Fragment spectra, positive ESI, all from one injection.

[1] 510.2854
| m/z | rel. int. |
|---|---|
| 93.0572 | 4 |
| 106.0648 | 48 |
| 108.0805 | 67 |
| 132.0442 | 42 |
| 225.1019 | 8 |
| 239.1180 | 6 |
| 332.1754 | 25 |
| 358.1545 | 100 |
Low-mass fragments fit 108.0805 C7H10N+, 106.0648 C7H8N+. RT = 18.7 min

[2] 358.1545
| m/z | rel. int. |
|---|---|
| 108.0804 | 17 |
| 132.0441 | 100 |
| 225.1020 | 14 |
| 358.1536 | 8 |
Tentative formulas, best first: C22H20N3O2+ 0.77. If right, neutral C22H19N3O2, [M+H]+. Assuming C22H20N3O2+: peaks explained: 225.1020 C14H13N2O+, 132.0441 C8H6NO+, 108.0804 C7H10N+. RT = 18.7 min

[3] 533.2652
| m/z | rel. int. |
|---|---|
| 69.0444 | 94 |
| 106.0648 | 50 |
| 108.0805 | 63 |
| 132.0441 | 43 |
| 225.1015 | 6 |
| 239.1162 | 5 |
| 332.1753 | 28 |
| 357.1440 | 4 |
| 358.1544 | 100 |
Low-mass fragments fit 108.0805 C7H10N+, 106.0648 C7H8N+, 69.0444 C3H5N2+. RT = 18.8 min

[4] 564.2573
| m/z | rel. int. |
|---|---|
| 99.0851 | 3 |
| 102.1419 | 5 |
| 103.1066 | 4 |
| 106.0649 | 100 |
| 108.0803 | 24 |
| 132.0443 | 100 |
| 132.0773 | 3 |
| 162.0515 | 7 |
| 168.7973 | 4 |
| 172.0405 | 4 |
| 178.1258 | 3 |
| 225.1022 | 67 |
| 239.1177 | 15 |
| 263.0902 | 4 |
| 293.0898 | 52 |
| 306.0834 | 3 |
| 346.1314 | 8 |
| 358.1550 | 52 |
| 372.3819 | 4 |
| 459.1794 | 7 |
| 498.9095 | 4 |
Low-mass fragments fit 108.0803 C7H10N+, 106.0649 C7H8N+. RT = 19.0 min

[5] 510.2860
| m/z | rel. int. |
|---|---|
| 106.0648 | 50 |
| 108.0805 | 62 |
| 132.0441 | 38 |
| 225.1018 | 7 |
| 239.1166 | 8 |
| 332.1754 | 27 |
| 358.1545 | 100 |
Low-mass fragments fit 108.0805 C7H10N+, 106.0648 C7H8N+. RT = 19.1 min

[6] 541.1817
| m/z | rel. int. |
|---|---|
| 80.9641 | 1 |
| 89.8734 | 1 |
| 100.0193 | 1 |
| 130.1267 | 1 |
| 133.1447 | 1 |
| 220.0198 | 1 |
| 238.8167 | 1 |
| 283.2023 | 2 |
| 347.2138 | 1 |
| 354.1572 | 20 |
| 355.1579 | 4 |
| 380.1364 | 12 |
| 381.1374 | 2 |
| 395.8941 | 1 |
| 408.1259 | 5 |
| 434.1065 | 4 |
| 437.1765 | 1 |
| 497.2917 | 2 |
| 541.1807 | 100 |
Tentative composition C29H25F3N4NaO2+. RT = 19.2 min.
Fragment ions: 541.1807 = C29H25F3N4NaO2+ (precursor); 408.1259 = C26H17FN2O2+•; 133.1447 = C5H17N4+

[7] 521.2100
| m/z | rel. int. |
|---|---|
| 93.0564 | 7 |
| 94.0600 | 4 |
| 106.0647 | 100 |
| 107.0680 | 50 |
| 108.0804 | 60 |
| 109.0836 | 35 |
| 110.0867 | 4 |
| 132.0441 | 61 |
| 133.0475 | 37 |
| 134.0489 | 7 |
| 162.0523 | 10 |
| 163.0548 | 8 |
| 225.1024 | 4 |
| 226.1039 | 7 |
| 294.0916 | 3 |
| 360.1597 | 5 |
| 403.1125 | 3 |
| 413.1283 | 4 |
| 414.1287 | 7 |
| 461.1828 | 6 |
Low-mass fragments fit 108.0804 C7H10N+, 106.0647 C7H8N+. RT = 19.2 min

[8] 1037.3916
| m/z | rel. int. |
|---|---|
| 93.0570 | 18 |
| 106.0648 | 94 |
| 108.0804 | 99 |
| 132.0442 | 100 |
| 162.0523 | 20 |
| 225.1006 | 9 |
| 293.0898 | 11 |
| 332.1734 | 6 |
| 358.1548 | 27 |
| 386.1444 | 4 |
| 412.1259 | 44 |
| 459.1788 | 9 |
C58H51F6N8O4+; most likely C29H25F3N4O2 as [2M+H]+. No structure assigned. Class: Benzene and substituted derivatives. This ion alone may not settle the call. RT = 19.4 min.
Fragment ions: 459.1788 = C27H22F3N4+; 132.0442 = C8H6NO+; 108.0804 = C7H10N+; 106.0648 = C7H8N+

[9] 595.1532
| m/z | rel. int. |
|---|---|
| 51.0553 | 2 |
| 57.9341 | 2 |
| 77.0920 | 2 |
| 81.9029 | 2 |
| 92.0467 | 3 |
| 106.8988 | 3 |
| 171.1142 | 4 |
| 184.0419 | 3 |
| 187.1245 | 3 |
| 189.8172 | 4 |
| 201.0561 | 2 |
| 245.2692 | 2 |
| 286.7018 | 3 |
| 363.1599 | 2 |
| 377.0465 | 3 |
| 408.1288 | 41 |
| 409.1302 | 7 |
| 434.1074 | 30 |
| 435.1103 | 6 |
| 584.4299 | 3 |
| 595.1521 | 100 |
Tentatively O=C(Nc1ccc(Cc2ccc(NC(=O)Nc3ccccc3C(F)(F)F)cc2)cc1)Nc1ccccc1C(F)(F)F (C29H22F6N4O2, [M+Na]+). This ion alone may not settle the call. RT = 19.4 min.
Fragment ions: 595.1521 = C29H22F6N4NaO2+ (precursor); 187.1245 = C9H16FN2O+; 92.0467 = C4H7NNa+

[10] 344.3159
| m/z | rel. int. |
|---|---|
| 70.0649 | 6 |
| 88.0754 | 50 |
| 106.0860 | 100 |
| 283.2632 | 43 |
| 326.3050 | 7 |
Likely N,N-bis(2-hydroxyethyl)hexadecanamide, CCCCCCCCCCCCCCCC(=O)N(CCO)CCO or a close isomer (C20H41NO3, [M+H]+). RT = 19.8 min.
Ranked candidates for C20H41NO3 [M+H]+: N,N-bis(2-hydroxyethyl)hexadecanamide, CCCCCCCCCCCCCCCC(=O)N(CCO)CCO (0.78); other (0.22)
Fragment ions: 326.3050 = C20H40NO2+ loss of H2O; 283.2632 = C18H35O2+ loss of C2H7NO; 106.0860 = C4H12NO2+; 88.0754 = C4H10NO+; 70.0649 = C4H8N+

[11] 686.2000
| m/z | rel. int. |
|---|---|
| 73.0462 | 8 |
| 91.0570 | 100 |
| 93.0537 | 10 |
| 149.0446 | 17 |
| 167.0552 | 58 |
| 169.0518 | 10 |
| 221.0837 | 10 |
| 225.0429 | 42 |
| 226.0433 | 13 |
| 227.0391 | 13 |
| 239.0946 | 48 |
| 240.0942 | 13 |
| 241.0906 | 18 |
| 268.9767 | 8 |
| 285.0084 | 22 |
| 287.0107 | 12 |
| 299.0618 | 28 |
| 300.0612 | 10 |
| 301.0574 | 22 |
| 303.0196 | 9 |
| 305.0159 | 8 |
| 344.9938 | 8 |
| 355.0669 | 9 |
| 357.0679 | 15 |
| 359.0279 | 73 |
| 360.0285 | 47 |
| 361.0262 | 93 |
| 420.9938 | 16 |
Low-mass fragments fit 149.0446 C5H9O5+. RT = 20.7 min

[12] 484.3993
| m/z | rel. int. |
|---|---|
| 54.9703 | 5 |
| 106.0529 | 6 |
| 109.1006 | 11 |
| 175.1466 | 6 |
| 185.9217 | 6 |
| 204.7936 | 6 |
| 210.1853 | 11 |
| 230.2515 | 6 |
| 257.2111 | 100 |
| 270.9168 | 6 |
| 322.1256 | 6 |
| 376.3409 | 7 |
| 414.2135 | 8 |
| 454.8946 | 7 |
Tentative composition C28H54NO5+. RT = 21.5 min.
Fragment ions: 376.3409 = C21H46NO4+; 257.2111 = C15H29O3+; 210.1853 = C13H24NO+; 109.1006 = C8H13+

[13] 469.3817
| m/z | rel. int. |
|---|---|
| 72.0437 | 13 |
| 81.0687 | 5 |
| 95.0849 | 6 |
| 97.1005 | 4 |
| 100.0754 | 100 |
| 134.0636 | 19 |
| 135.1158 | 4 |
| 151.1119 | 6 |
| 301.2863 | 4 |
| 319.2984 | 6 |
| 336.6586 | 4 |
Low-mass fragments fit 151.1119 C10H15O+, 100.0754 C5H10NO+, 95.0849 C7H11+. Tentative formulas, best first: C27H53N2O2S+ 0.35. RT = 21.9 min

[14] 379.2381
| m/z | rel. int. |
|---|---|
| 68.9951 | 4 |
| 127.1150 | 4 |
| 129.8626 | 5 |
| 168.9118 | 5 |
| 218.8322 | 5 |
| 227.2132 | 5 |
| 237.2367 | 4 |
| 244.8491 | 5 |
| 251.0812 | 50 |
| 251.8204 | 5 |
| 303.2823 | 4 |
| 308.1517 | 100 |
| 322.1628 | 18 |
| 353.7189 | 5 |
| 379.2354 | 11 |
C24H31N2O2+; most likely C24H30N2O2 as [M+H]+. No structure assigned. A better scan would help confirm this. RT = 22.0 min.
Ranked candidates for C24H30N2O2 [M+H]+: 1,4-bis(pentylamino)anthracene-9,10-dione, CCCCCNc1ccc(NCCCCC)c2c1C(=O)c1ccccc1C2=O (0.46); 1,4-bis(3-methylbutylamino)anthracene-9,10-dione, CC(C)CCNc1ccc(NCCC(C)C)c2c1C(=O)c1ccccc1C2=O (0.09); other (0.45)
Fragment ions: 379.2354 = C24H31N2O2+ (precursor); 308.1517 = C19H20N2O2+•; 251.0812 = C15H11N2O2+

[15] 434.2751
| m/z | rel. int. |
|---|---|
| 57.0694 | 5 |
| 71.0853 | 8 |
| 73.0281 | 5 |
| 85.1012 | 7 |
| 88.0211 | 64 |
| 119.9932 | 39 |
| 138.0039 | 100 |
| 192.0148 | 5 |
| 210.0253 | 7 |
Low-mass fragments fit 85.1012 C6H13+, 73.0281 C3H5O2+, 71.0853 C5H11+. RT = 22.0 min

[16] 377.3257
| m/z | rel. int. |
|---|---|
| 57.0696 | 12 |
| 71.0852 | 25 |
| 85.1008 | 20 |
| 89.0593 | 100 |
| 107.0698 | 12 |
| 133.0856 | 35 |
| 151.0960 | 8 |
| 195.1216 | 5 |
Tentatively 2-[2-[2-(2-tridecoxyethoxy)ethoxy]ethoxy]ethanol, CCCCCCCCCCCCCOCCOCCOCCOCCO or a related isomer (C21H44O5, [M+H]+). RT = 23.1 min.
Ranked candidates for C21H44O5 [M+H]+: 2-[2-[2-(2-tridecoxyethoxy)ethoxy]ethoxy]ethanol, CCCCCCCCCCCCCOCCOCCOCCOCCO (0.35); other (0.65)
Fragment ions: 195.1216 = C8H19O5+; 151.0960 = C6H15O4+; 107.0698 = C4H11O3+; 85.1008 = C6H13+; 71.0852 = C5H11+; 57.0696 = C4H9+

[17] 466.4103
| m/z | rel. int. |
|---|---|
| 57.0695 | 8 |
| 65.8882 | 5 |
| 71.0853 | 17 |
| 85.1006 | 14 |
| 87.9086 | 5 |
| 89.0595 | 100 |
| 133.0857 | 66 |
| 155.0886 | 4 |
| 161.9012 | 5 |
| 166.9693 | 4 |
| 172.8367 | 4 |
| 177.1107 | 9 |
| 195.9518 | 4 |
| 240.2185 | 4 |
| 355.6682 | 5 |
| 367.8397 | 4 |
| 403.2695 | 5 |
Tentatively CCCCCCCCCCCCCCCOCCOCCOCCOCCOCCO or a related isomer (C25H52O6, [M+NH4]+). RT = 23.3 min.
Ranked candidates for C25H52O6 [M+NH4]+: CCCCCCCCCCCCCCCOCCOCCOCCOCCOCCO (0.55); other (0.45)
Fragment ions: 85.1006 = C6H13+; 71.0853 = C5H11+; 57.0695 = C4H9+

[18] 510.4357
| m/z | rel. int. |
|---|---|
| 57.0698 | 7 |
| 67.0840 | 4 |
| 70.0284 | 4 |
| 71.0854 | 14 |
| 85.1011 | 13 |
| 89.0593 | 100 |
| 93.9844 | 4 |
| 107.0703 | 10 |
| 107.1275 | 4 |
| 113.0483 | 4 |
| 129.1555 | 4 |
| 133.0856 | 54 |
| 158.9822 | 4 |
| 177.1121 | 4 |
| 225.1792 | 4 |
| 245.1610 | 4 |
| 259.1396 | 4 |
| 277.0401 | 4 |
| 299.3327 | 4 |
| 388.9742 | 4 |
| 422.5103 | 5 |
Tentatively CCCCCCCCCCCCCCCOCCOCCOCCOCCOCCOCCO or a related isomer (C27H56O7, [M+NH4]+). Class: Organooxygen compounds. RT = 23.4 min.
Ranked candidates for C27H56O7 [M+NH4]+: CCCCCCCCCCCCCCCOCCOCCOCCOCCOCCOCCO (0.37); other (0.63)
Fragment ions: 107.0703 = C4H11O3+; 85.1011 = C6H13+; 71.0854 = C5H11+; 57.0698 = C4H9+

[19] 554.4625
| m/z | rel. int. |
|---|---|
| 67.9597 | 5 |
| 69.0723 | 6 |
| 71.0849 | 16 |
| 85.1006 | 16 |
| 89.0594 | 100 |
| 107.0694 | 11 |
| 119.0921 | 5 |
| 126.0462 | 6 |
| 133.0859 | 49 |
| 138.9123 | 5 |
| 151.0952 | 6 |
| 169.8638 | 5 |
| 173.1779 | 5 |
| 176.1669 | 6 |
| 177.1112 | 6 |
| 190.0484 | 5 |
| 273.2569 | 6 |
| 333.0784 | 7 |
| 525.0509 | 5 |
Tentatively CCCCCCCCCCCCCCCOCCOCCOCCOCCOCCOCCOCCO or a related isomer (C29H60O8, [M+NH4]+). RT = 23.5 min.
Ranked candidates for C29H60O8 [M+NH4]+: CCCCCCCCCCCCCCCOCCOCCOCCOCCOCCOCCOCCO (0.32); CC(C)CCCC(C)CCCC(C)CCOCCOCCOCCOCCOCCOCCOCCO (0.04); other (0.64)
Fragment ions: 273.2569 = C20H33+; 151.0952 = C6H15O4+; 107.0694 = C4H11O3+; 85.1006 = C6H13+; 71.0849 = C5H11+

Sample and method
Source given for the study: environmental samples
Acquired on: Q Exactive
Preparation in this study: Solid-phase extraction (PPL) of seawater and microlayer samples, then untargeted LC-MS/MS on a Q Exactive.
Sample: setting: seaspray mesocosm; material: filter; extract: solid-phase extraction (PPL)
Dataset: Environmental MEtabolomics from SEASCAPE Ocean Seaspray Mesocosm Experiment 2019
